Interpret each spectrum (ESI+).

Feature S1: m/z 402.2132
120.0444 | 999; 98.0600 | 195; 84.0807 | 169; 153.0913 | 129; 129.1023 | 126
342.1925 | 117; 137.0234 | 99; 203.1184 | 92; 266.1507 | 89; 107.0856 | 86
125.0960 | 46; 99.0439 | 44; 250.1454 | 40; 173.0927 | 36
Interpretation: Ion formula probably C19H32NO8+. A better scan would help confirm this. Estimated probability 0.86. RT 5.2 min.
Peak assignments: 342.1925: C17H28NO6+ (C2H4O2 lost) | 153.0913: C9H13O2+ | 137.0234: C7H5O3+ | 125.0960: C8H13O+ | 120.0444: C7H6NO+ | 107.0856: C8H11+ | 99.0439: C5H7O2+ | 98.0600: C5H8NO+ | 84.0807: C5H10N+

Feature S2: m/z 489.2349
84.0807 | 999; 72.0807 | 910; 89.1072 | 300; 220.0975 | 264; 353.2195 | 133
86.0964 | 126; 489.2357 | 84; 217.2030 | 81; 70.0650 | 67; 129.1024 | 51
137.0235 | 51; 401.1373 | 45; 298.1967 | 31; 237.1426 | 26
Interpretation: Likely Cepaciachelin, NCCCCNC(=O)C(CCCCNC(=O)c1cccc(O)c1O)NC(=O)c1cccc(O)c1O (C24H32N4O7, [M+H]+). Class: Benzene and substituted derivatives. Estimated probability 0.72. RT 4.9 min.
Peak assignments: 489.2357: precursor | 220.0975: C12H14NO3+ | 217.2030: C10H25N4O+ | 137.0235: C7H5O3+ from *C(=O)c1cccc(O)c1O | 129.1024: C6H13N2O+ | 89.1072: C4H13N2+ from *NCCCCN | 86.0964: C5H12N+ | 84.0807: C5H10N+ | 72.0807: C4H10N+ from *CCCCN | 70.0650: C4H8N+
Chance of each structure for C24H32N4O7 [M+H]+: Cepaciachelin, NCCCCNC(=O)C(CCCCNC(=O)c1cccc(O)c1O)NC(=O)c1cccc(O)c1O: 72% | something else: 28%

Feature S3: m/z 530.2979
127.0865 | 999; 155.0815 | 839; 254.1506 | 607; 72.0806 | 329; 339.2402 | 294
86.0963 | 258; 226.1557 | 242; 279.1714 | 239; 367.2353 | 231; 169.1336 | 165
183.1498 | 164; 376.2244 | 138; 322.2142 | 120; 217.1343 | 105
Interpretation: C27H40N5O6+; most likely C27H39N5O6 as [M+H]+. No structure assigned. Estimated probability 0.78. RT 5.0 min.
Peak assignments: 279.1714: C15H23N2O3+ | 254.1506: C12H20N3O3+ | 226.1557: C11H20N3O2+ | 217.1343: C13H17N2O+ | 183.1498: C10H19N2O+ | 169.1336: C9H17N2O+ | 155.0815: C7H11N2O2+ | 127.0865: C6H11N2O+ | 86.0963: C5H12N+ | 72.0806: C4H10N+

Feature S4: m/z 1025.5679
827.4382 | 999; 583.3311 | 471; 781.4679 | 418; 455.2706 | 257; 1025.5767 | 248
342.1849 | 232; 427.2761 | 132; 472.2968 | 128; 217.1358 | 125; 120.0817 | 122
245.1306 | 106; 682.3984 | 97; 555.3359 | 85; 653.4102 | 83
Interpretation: Ion formula probably C50H77N10O13+. Estimated probability 0.55. RT 5.1 min.
Peak assignments: 1025.5767: precursor | 120.0817: C8H10N+

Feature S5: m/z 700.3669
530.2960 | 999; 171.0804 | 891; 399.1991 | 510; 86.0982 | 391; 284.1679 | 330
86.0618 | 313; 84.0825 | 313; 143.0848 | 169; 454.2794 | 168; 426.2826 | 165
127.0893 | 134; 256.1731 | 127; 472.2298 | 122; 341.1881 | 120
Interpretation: Ion formula probably C32H51N7NaO9+. Another ion of the same compound would help confirm this. Estimated probability 0.63. RT 4.9 min.
Peak assignments: 341.1881: C23H26NaO+ | 284.1679: C7H22N7O5+ | 171.0804: C12H11O+ | 143.0848: C11H11+

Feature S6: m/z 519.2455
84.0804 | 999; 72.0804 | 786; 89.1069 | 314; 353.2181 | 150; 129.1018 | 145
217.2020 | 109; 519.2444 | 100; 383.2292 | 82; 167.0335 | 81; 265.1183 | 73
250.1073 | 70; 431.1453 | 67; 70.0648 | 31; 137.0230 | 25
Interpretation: Small ions: 89.1069 C4H13N2+, 84.0804 C5H10N+, 72.0804 C4H10N+. Formula candidates: C25H35N4O8+ (score 0.16, explains 100%). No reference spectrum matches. RT 4.7 min.

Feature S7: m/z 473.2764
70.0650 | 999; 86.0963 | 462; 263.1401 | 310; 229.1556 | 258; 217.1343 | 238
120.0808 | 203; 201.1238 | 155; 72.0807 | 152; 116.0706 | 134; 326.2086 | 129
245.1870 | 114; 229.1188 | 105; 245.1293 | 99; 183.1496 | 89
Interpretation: C25H37N4O5+; most likely C25H36N4O5 as [M+H]+. No structure assigned. A better scan would help confirm this. Estimated probability 0.80. RT 5.0 min.
Peak assignments: 263.1401: C14H19N2O3+ | 245.1870: C12H25N2O3+ | 245.1293: C14H17N2O2+ | 229.1556: C11H21N2O3+ | 229.1188: C10H17N2O4+ | 217.1343: C13H17N2O+ | 201.1238: C9H17N2O3+ | 183.1496: C10H19N2O+ | 120.0808: C8H10N+ | 116.0706: C5H10NO2+ | 86.0963: C5H12N+ | 72.0807: C4H10N+ | 70.0650: C4H8N+

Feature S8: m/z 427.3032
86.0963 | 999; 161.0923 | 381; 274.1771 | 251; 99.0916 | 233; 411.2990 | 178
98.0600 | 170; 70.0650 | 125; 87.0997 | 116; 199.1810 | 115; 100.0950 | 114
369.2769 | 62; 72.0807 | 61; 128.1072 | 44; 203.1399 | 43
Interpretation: [M+H]+ of C20H38N6O4; probably leupeptin, CC(=O)NC(CC(C)C)C(=O)NC(CC(C)C)C(=O)NC(C=O)CCCNC(=N)N or a near isomer. Estimated probability 0.87. RT 4.9 min.
Peak assignments: 274.1771: C12H24N3O4+ | 203.1399: C9H19N2O3+ | 199.1810: C11H23N2O+ | 161.0923: C6H13N2O3+ | 128.1072: C7H14NO+ | 99.0916: C5H11N2+ | 98.0600: C5H8NO+ | 86.0963: C5H12N+ | 72.0807: C4H10N+ | 70.0650: C4H8N+
Chance of each structure for C20H38N6O4 [M+H]+: leupeptin, CC(=O)NC(CC(C)C)C(=O)NC(CC(C)C)C(=O)NC(C=O)CCCNC(=N)N: 87% | Acetyl-leucyl-isoleucyl-argininal, CCC(C)C(NC(=O)C(CC(C)C)NC(C)=O)C(=O)NC(C=O)CCCNC(=N)N: 5% | something else: 8%

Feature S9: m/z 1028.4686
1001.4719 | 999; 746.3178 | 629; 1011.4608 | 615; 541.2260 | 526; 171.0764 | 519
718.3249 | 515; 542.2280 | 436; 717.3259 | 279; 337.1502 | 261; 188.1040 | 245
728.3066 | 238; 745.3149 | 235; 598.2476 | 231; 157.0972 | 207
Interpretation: Small ions: 171.0764 C7H11N2O3+, 157.0972 C7H13N2O2+. No confident formula. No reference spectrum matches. RT 5.0 min.

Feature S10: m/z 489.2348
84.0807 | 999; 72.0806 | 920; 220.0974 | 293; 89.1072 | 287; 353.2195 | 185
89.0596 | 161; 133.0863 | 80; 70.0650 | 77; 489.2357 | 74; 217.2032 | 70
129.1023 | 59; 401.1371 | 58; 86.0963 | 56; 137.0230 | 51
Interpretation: Likely Cepaciachelin, NCCCCNC(=O)C(CCCCNC(=O)c1cccc(O)c1O)NC(=O)c1cccc(O)c1O (C24H32N4O7, [M+H]+). Class: Benzene and substituted derivatives. Estimated probability 0.72. RT 5.2 min.
Peak assignments: 489.2357: precursor | 220.0974: C12H14NO3+ | 217.2032: C10H25N4O+ | 137.0230: C7H5O3+ from *C(=O)c1cccc(O)c1O | 129.1023: C6H13N2O+ | 89.1072: C4H13N2+ from *NCCCCN | 86.0963: C5H12N+ | 84.0807: C5H10N+ | 72.0806: C4H10N+ from *CCCCN | 70.0650: C4H8N+
Chance of each structure for C24H32N4O7 [M+H]+: Cepaciachelin, NCCCCNC(=O)C(CCCCNC(=O)c1cccc(O)c1O)NC(=O)c1cccc(O)c1O: 72% | something else: 28%

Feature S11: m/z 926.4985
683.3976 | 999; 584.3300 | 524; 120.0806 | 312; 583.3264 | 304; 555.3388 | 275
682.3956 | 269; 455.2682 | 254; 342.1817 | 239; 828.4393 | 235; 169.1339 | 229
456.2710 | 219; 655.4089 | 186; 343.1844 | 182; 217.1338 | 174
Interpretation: C45H68N9O12+; most likely C45H67N9O12 as [M+H]+. No structure assigned. Estimated probability 0.75. RT 4.8 min.
Peak assignments: 343.1844: C12H23N8O4+ | 342.1817: C19H24N3O3+ | 217.1338: C13H17N2O+ | 169.1339: C9H17N2O+ | 120.0806: C8H10N+

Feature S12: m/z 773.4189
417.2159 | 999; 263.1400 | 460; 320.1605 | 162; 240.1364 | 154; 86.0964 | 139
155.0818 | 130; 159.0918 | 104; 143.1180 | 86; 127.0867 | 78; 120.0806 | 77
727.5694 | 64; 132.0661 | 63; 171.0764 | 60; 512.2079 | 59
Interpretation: C37H57N8O10+; most likely C37H56N8O10 as [M+H]+. No structure assigned. Estimated probability 0.81. RT 5.1 min.
Peak assignments: 320.1605: C16H22N3O4+ | 263.1400: C14H19N2O3+ | 171.0764: C7H11N2O3+ | 159.0918: C10H11N2+ | 155.0818: C7H11N2O2+ | 143.1180: C7H15N2O+ | 132.0661: C5H10NO3+ | 127.0867: C6H11N2O+ | 120.0806: C8H10N+ | 86.0964: C5H12N+

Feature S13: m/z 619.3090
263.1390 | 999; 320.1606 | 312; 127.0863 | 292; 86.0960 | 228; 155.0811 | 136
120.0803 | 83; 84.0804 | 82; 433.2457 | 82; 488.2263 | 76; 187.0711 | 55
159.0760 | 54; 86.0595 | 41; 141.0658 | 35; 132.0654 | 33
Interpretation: Ion formula probably C29H43N6O9+. Estimated probability 0.51. RT 4.8 min.
Peak assignments: 433.2457: C22H33N4O5+ | 320.1606: C16H22N3O4+ | 263.1390: C14H19N2O3+ | 187.0711: C7H11N2O4+ | 159.0760: C6H11N2O3+ | 155.0811: C7H11N2O2+ | 127.0863: C6H11N2O+ | 120.0803: C8H10N+ | 86.0960: C5H12N+ | 86.0595: C4H8NO+ | 84.0804: C5H10N+

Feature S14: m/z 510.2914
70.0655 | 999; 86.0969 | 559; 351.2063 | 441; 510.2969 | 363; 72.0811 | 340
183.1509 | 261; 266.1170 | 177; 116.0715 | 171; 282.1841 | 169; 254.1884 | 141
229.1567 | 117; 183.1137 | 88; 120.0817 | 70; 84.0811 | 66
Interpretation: Ion formula probably C24H40N5O7+. Another ion of the same compound would help confirm this. Estimated probability 0.54. RT 4.9 min.
Peak assignments: 510.2969: precursor | 351.2063: C22H27N2O2+ | 282.1841: C17H22N4+• | 266.1170: C17H16NO2+ | 229.1567: C14H19N3+• | 183.1137: C9H15N2O2+ | 120.0817: C8H10N+ | 116.0715: C5H10NO2+ | 86.0969: C5H12N+ | 84.0811: C5H10N+ | 72.0811: C4H10N+ | 70.0655: C4H8N+

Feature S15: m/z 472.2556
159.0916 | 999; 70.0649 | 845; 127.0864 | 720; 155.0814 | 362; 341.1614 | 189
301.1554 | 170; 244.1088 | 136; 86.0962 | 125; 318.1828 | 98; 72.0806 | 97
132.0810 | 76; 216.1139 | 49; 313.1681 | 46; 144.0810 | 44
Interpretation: [M+H]+ of C24H33N5O5; a weak lead is CC(C)CC(NC(=O)C(Cc1c[nH]c2ccccc12)NC(=O)C1CCCN1C(=O)CN)C(=O)O or something close to it. Estimated probability 0.52. RT 4.9 min.
Peak assignments: 341.1614: C18H21N4O3+ | 301.1554: C17H21N2O3+ | 244.1088: C13H14N3O2+ | 216.1139: C12H14N3O+ | 159.0916: C10H11N2+ | 155.0814: C7H11N2O2+ | 144.0810: C10H10N+ | 132.0810: C9H10N+ | 127.0864: C6H11N2O+ | 86.0962: C5H12N+ | 72.0806: C4H10N+ | 70.0649: C4H8N+
Chance of each structure for C24H33N5O5 [M+H]+: CC(C)CC(NC(=O)C(Cc1c[nH]c2ccccc12)NC(=O)C1CCCN1C(=O)CN)C(=O)O: 6% | CCC(C)C(NC(=O)C(Cc1c[nH]c2ccccc12)NC(=O)C1CCCN1C(=O)CN)C(=O)O (in silico): 4% | something else: 90%

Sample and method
Source: Burkholderia
MS platform: Orbitrap ID-X
Preparation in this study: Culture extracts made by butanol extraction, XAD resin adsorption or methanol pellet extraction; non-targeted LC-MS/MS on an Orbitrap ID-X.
Study design: Lasso peptide biosynthetic gene clusters were expressed in heterologous hosts (Burkholderia, Escherichia coli, Streptomyces coelicolor). Cultures were grown in different media and extracted with several methods, with empty-vector strains as controls.
Method: Orbitrap ID-X LC-MS/MS
Medium: 2S4G
Extract: methanol pellet extraction
Data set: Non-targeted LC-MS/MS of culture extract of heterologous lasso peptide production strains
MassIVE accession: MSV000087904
